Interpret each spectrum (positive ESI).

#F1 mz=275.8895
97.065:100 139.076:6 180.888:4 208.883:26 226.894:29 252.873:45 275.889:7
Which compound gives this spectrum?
Reads as inorganic or metal-containing ion. This scan alone may not settle the call. Retention time: 15.8 min.

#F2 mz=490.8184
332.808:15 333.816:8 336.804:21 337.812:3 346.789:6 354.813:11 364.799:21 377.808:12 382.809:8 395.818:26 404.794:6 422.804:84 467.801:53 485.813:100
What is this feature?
Reads as inorganic or metal-containing ion. Retention time: 15.8 min.

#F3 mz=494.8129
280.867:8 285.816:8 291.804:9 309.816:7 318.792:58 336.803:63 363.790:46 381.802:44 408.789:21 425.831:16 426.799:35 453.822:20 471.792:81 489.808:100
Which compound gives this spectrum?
Reads as inorganic or metal-containing ion. Retention time: 15.9 min.

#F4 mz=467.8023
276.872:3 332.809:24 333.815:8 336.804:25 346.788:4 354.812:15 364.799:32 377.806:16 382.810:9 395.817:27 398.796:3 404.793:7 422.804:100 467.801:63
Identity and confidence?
Reads as inorganic or metal-containing ion. Retention time: 15.9 min.

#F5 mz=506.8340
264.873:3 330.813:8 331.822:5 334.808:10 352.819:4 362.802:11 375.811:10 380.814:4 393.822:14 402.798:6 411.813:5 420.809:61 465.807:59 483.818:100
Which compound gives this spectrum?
Reads as inorganic or metal-containing ion. Retention time: 15.9 min.

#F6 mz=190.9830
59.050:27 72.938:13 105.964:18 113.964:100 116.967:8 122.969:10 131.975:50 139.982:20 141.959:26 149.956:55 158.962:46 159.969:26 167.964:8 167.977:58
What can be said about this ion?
Reads as inorganic or metal-containing ion. Retention time: 15.9 min.

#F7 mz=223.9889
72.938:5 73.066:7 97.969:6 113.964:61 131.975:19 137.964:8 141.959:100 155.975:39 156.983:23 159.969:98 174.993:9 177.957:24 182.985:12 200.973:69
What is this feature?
Reads as inorganic or metal-containing ion. Retention time: 15.9 min.

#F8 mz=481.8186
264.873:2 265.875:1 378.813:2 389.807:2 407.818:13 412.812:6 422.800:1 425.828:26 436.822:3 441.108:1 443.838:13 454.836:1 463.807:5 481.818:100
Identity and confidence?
Reads as inorganic or metal-containing ion. Retention time: 16.1 min.

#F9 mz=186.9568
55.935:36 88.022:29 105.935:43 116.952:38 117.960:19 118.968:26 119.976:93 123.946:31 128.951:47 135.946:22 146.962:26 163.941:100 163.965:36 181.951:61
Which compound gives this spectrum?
Reads as inorganic or metal-containing ion. Retention time: 16.1 min.

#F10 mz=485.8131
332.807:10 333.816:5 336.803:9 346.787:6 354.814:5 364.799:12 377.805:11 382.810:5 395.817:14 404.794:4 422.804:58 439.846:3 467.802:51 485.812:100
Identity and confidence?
Reads as inorganic or metal-containing ion. Retention time: 16.2 min.

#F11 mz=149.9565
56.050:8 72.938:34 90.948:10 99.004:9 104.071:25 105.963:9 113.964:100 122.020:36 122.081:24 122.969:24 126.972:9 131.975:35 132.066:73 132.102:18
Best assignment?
Formula: undetermined. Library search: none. Retention time: 16.3 min.

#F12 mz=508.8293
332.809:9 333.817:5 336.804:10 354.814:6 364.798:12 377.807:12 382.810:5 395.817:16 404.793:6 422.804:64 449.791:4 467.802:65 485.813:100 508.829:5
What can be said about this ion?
Reads as inorganic or metal-containing ion. Retention time: 16.6 min.

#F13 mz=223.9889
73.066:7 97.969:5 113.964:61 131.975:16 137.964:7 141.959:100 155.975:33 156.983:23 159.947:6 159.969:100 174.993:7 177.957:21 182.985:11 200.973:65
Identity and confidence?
Reads as inorganic or metal-containing ion. Retention time: 16.7 min.

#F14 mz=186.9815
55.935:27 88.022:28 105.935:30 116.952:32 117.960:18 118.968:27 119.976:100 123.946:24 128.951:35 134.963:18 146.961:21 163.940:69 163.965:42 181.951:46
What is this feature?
Reads as inorganic or metal-containing ion. Retention time: 16.7 min.

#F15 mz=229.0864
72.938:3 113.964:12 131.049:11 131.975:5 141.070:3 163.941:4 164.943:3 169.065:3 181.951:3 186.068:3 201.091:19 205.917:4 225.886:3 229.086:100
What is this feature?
Tentatively Desmethoxyyangonin, COc1cc(C=Cc2ccccc2)oc(=O)c1 (C14H12O3, [M+H]+). Retention time: 16.7 min.

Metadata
Source: Piper betle
Mass spectrometer: Q Exactive
Material: stem
Title: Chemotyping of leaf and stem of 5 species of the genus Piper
